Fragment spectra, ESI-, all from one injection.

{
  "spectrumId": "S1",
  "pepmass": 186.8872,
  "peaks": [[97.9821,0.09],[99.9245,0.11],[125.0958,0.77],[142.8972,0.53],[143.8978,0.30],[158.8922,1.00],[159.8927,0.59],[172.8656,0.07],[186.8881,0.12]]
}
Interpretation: Likely inorganic or metal-containing ion. (p = 0.80) The spectrum may be mixed. RT 38.4 min. Energy setting: 21.5.

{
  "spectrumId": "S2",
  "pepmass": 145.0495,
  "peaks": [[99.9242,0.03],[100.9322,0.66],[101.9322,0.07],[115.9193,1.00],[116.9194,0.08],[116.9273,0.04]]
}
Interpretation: Likely inorganic or metal-containing ion. (p = 0.80) The spectrum may be mixed. RT 38.5 min. Energy setting: 21.5.

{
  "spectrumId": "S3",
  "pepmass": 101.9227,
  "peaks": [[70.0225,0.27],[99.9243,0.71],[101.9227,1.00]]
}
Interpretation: Likely inorganic or metal-containing ion. (p = 0.80) The spectrum may be mixed. RT 38.5 min. Energy setting: 21.5.

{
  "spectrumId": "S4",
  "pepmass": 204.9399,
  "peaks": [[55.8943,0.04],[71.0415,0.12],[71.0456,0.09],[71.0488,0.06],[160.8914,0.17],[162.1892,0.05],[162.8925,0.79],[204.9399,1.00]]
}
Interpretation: Likely inorganic or metal-containing ion. This scan alone may not settle the call. (p = 0.78). RT 38.5 min. Energy setting: 21.5.

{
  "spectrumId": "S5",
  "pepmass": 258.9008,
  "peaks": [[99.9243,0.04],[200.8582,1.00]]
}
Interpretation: Likely inorganic or metal-containing ion. This scan alone may not settle the call. (p = 0.78). RT 38.5 min. Energy setting: 21.5.

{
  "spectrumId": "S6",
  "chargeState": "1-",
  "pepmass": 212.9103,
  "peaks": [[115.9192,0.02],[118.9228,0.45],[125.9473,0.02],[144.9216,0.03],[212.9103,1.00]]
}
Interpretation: Likely inorganic or metal-containing ion. (p = 0.65). RT 38.4 min. Energy setting: 21.5.

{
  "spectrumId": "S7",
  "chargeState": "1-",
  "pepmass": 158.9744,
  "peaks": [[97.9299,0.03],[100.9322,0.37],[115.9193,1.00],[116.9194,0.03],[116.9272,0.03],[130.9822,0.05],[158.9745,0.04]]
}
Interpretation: Likely inorganic or metal-containing ion. (p = 0.80). RT 38.4 min. Energy setting: 21.5.

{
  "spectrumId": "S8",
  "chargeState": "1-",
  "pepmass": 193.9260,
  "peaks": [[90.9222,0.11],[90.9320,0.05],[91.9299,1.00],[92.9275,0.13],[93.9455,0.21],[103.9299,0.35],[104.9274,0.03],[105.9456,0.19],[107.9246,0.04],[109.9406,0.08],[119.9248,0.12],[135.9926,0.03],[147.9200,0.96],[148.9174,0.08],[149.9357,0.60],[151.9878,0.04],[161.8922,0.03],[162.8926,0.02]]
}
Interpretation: Likely inorganic or metal-containing ion. (p = 0.80). RT 38.5 min. Energy setting: 21.5.

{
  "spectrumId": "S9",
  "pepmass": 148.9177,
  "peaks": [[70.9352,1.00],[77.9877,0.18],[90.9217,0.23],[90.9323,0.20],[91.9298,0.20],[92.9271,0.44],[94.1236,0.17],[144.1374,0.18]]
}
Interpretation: Likely inorganic or metal-containing ion. (p = 0.65). RT 38.4 min. Energy setting: 21.5.

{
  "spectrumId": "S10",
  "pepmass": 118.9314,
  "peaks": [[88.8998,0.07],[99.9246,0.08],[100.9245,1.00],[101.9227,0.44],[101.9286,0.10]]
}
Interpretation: Likely inorganic or metal-containing ion. (p = 0.80) The spectrum may be mixed. RT 38.4 min. Energy setting: 21.5.

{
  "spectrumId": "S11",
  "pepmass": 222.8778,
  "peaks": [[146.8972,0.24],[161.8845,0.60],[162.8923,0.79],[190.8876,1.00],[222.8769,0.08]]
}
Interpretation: Likely inorganic or metal-containing ion. (p = 0.80). RT 38.4 min. Energy setting: 21.5.

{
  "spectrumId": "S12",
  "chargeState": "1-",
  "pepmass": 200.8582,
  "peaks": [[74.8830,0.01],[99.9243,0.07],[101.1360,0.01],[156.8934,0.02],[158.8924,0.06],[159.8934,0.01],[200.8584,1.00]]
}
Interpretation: Likely inorganic or metal-containing ion. (p = 0.80). RT 38.5 min. Energy setting: 21.5.

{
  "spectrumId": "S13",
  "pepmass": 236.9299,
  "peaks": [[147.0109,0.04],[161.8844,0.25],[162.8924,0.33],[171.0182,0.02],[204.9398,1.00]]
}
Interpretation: Likely inorganic or metal-containing ion. (p = 0.80). RT 38.5 min. Energy setting: 21.5.

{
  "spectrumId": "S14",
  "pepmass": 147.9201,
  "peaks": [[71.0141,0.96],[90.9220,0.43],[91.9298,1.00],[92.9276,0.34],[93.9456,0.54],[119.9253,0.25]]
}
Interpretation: Likely inorganic or metal-containing ion. (p = 0.80). RT 38.5 min. Energy setting: 21.5.

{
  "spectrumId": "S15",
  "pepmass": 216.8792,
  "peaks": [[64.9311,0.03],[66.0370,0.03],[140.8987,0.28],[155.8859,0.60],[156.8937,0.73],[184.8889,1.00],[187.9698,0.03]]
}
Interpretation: Likely inorganic or metal-containing ion. (p = 0.80). RT 38.4 min. Energy setting: 21.5.

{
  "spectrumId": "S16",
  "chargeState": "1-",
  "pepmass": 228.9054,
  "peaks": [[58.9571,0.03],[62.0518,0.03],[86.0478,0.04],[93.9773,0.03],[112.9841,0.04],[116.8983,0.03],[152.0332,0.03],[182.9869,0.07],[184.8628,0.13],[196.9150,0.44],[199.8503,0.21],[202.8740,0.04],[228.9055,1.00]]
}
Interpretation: Likely inorganic or metal-containing ion. (p = 0.80). RT 38.5 min. Energy setting: 21.5.

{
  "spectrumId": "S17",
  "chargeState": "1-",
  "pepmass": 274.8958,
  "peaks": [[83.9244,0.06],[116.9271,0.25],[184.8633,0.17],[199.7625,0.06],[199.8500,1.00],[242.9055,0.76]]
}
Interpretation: Likely inorganic or metal-containing ion. (p = 0.80). RT 38.5 min. Energy setting: 21.5.

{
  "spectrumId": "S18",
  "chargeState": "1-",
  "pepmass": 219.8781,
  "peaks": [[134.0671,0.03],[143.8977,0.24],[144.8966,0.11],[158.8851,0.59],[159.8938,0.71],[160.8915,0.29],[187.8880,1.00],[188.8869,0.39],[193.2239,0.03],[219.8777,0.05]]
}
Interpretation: Likely inorganic or metal-containing ion. (p = 0.80). RT 38.4 min. Energy setting: 21.5.

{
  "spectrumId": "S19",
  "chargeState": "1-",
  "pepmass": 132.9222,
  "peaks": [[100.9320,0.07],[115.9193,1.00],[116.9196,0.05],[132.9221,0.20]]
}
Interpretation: Likely inorganic or metal-containing ion. This scan alone may not settle the call. (p = 0.78). RT 38.4 min. Energy setting: 21.5.

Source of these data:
Sample origin: Solanum lycopersicum
Mass spectrometer: Thermo Q Exactive Plus Orbitrap
Extract: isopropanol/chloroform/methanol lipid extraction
Method: C30 reversed phase, negative mode
Material: roots
Strain: Moneymaker
Treatment: control (no waterlogging)
Sample: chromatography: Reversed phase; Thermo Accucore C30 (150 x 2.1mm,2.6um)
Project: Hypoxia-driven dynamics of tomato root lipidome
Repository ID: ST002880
